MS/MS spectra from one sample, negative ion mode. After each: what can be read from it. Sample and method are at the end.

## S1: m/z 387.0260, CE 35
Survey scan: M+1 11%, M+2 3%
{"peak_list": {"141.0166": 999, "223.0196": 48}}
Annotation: Likely salt cluster ion: C10H15O10Na4-. Retention 7.5 min.

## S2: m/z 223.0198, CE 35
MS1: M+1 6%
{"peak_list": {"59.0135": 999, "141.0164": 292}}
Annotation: Likely salt cluster ion: C6H9O6Na2-. Retention 7.4 min.

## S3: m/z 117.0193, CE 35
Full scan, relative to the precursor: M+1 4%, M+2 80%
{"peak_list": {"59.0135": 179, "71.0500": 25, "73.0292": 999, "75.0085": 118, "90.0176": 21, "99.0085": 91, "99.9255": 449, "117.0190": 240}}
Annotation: [M-H]- of C4H6O4; best candidate, uncertain: Succinic acid, O=C(O)CCC(=O)O. Retention 7.7 min.
Peak formulas, by exact mass: 59.0135 = C2H3O2- (loss of C2H2O2); 73.0292 = C3H5O2- (loss of CO2); 75.0085 = C2H3O3- (loss of C2H2O); 99.0085 = C4H3O3- (loss of H2O); 117.0190 = precursor
Structure candidates for C4H6O4 [M-H]-, most likely first: Succinic acid, O=C(O)CCC(=O)O, p=0.63; not listed, p=0.37

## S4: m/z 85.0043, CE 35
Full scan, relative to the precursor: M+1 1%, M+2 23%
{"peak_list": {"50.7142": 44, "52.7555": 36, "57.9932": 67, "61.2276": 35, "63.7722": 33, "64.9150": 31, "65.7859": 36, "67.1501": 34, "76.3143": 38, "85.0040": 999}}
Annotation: Composition C2HN2O2-; not identified further. This scan alone may not settle the call. Retention 7.7 min.

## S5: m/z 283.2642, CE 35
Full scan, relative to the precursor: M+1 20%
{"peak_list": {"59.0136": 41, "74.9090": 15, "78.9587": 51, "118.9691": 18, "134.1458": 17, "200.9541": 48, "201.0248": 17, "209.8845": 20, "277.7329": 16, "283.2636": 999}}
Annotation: Ion C18H35O2-, likely [M-H]- of C18H36O2; structure open. Retention 7.7 min.

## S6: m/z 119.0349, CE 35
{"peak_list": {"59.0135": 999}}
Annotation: Composition C4H7O4-; not identified further. This scan alone may not settle the call. The spectrum may be mixed. Retention 7.4 min.
Peak formulas, by exact mass: 59.0135 = C2H3O2- (loss of C2H4O2)

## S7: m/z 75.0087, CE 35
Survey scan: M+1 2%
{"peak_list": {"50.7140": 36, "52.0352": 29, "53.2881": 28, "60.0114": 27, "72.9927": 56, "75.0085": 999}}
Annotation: Ion C2H3O3-, likely [M-H]- of C2H4O3; structure open. Retention 7.6 min.

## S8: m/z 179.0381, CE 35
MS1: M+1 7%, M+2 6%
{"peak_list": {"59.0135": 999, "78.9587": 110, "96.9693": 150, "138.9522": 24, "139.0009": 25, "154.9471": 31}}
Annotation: Fragments with one fitting formula: 59.0135 C2H3O2-. Tentative formulas, best first: C6H11O4S- (36% of fragment height). Top candidate: [M-H]- of C6H12O4S. Retention 7.7 min.

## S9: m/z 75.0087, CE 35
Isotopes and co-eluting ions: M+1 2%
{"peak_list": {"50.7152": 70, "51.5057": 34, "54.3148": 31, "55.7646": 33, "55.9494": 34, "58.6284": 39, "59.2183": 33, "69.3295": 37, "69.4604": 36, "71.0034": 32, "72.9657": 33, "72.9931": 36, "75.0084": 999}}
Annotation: Ion C2H3O3-, likely [M-H]- of C2H4O3; structure open. Retention 7.4 min.

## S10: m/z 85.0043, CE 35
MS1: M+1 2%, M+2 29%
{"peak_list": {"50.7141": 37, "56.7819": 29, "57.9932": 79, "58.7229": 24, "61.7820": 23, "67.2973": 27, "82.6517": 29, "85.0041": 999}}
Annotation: Composition C2HN2O2-; not identified further. This scan alone may not settle the call. Retention 7.7 min.

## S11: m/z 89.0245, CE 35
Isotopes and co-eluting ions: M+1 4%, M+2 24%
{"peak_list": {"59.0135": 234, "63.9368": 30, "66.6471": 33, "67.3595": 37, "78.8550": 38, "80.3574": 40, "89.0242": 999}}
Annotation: Ion C3H5O3-, likely [M-H]- of C3H6O3; structure open. This scan alone may not settle the call. Retention 7.5 min.
Peak formulas, by exact mass: 59.0135 = C2H3O2- (loss of CH2O); 89.0242 = precursor
Structure candidates for C3H6O3 [M-H]-, most likely first: cyclopropane-1,1,2-triol, OC1CC1(O)O, p=0.25; 3-(hydroxymethyl)oxiran-2-ol, OCC1OC1O, p=0.11; Dihydroxyacetone, O=C(CO)CO, p=0.10; not listed, p=0.54

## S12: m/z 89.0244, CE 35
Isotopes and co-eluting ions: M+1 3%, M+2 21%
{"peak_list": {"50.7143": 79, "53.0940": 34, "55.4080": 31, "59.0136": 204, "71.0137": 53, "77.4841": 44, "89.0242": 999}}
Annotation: Ion C3H5O3-, likely [M-H]- of C3H6O3; structure open. Retention 7.6 min.
Peak formulas, by exact mass: 59.0136 = C2H3O2- (loss of CH2O); 71.0137 = C3H3O2- (loss of H2O); 89.0242 = precursor
Structure candidates for C3H6O3 [M-H]-, most likely first: Glyceraldehyde, O=CC(O)CO, p=0.18; 3-hydroxypropionic acid, O=C(O)CCO, p=0.16; Lactic acid, CC(O)C(=O)O, p=0.05; not listed, p=0.61

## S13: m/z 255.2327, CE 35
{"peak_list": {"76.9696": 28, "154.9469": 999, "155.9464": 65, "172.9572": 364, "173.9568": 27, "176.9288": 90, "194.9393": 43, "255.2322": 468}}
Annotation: Tentative composition C16H31O2-. Much of the strong signal is not assigned to this ion. The spectrum may be mixed. Retention 7.7 min.

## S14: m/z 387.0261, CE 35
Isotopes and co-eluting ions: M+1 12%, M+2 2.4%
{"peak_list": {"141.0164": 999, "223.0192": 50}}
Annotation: Likely salt cluster ion: C10H15O10Na4-. Retention 7.4 min.

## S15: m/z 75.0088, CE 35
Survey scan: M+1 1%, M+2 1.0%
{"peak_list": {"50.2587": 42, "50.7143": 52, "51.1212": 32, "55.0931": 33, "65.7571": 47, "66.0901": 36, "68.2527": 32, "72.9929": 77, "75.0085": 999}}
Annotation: Ion C2H3O3-, likely [M-H]- of C2H4O3; structure open. Retention 7.7 min.

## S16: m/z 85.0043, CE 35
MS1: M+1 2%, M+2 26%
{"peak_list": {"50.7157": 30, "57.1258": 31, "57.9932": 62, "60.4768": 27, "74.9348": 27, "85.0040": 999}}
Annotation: Composition C2HN2O2-; not identified further. This scan alone may not settle the call. Retention 7.6 min.

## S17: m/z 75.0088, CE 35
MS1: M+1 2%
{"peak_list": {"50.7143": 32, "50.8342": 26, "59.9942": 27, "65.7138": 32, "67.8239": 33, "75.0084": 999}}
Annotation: Tentative composition C2H3O3-. This scan alone may not settle the call. Retention 7.7 min.

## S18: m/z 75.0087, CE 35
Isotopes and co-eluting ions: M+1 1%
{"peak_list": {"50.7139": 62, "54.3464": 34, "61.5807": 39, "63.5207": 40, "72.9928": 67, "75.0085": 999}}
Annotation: Composition C2H3O3-; not identified further. This scan alone may not settle the call. Retention 7.5 min.

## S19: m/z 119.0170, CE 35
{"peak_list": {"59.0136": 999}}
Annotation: Ion C4H7O2S-, likely [M-H]- of C4H8O2S; structure open. This scan alone may not settle the call. The spectrum may be mixed. Retention 7.4 min.
Peak formulas, by exact mass: 59.0136 = C2H3O2- (loss of C2H4S)
Structure candidates for C4H8O2S [M-H]-, most likely first: 3-(Methylthio)propionic acid, CSCCC(=O)O, p=0.25; 2-sulfanylethyl acetate, CC(=O)OCCS, p=0.03; not listed, p=0.72

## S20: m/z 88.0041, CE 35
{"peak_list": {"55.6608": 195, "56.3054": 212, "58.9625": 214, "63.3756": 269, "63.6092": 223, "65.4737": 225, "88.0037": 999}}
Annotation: Composition C2H2NO3-; not identified further. This scan alone may not settle the call. Much of the strong signal is not assigned to this ion. Retention 7.4 min.

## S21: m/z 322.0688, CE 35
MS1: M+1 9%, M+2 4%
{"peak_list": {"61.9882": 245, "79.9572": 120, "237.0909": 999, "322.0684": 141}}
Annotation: Tentative formulas, best first: C14H16N3O2S2- (54% of fragment height). Retention 7.4 min.

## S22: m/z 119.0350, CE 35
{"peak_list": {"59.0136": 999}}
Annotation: Composition C4H7O4-; not identified further. Another ion of the same compound would help confirm this. The spectrum may be mixed. Retention 7.5 min.
Peak formulas, by exact mass: 59.0136 = C2H3O2- (loss of C2H4O2)

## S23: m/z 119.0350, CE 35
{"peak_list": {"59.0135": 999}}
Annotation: Tentative composition C4H7O4-. Possibly formed in the source. The spectrum may be mixed. Retention 7.5 min.
Peak formulas, by exact mass: 59.0135 = C2H3O2- (loss of C2H4O2)

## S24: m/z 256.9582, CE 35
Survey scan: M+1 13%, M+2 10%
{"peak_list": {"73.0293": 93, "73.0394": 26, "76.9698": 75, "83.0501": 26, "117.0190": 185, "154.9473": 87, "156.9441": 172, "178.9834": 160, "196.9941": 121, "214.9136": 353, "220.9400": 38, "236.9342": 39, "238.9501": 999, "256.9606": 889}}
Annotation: Likely inorganic or metal-containing ion. Retention 7.4 min.

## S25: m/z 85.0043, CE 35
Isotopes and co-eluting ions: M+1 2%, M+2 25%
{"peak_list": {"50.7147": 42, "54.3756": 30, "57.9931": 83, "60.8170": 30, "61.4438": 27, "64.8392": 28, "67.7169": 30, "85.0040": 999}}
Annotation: Composition C2HN2O2-; not identified further. This scan alone may not settle the call. Retention 7.5 min.

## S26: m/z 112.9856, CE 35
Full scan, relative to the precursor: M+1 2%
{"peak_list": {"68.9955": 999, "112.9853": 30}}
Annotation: [M-H]- of C2HF3O2, probably Trifluoroacetic acid, O=C(O)C(F)(F)F. Likely class: Carboxylic acids and derivatives. This scan alone may not settle the call. Retention 7.4 min.
Peak formulas, by exact mass: 68.9955 = CF3- (loss of CO2); 112.9853 = precursor
Structure candidates for C2HF3O2 [M-H]-, most likely first: Trifluoroacetic acid, O=C(O)C(F)(F)F, p=0.77; not listed, p=0.23

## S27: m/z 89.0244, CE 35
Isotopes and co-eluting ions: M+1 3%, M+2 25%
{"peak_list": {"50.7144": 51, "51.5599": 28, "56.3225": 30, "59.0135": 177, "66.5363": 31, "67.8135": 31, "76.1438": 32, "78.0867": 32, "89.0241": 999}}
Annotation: Composition C3H5O3-; not identified further. This scan alone may not settle the call. Retention 7.7 min.

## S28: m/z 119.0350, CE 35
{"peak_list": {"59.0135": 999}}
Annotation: Composition C4H7O4-; not identified further. Another ion of the same compound would help confirm this. The spectrum may be mixed. Retention 7.7 min.
Peak formulas, by exact mass: 59.0135 = C2H3O2- (loss of C2H4O2)

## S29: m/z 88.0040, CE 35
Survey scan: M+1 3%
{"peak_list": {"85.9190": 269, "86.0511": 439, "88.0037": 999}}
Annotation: Composition C2H2NO3-; not identified further. This scan alone may not settle the call. Retention 7.6 min.

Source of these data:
Source: Homo sapiens
Instrument: Thermo Orbitrap Fusion Lumos Tribrid
Run details: clinical group: leukemia; method: HILIC negative mode; material: pre-infusion CD19 CAR-T cells; sample source: CAR-T cells; outcome: Short term responders
Title: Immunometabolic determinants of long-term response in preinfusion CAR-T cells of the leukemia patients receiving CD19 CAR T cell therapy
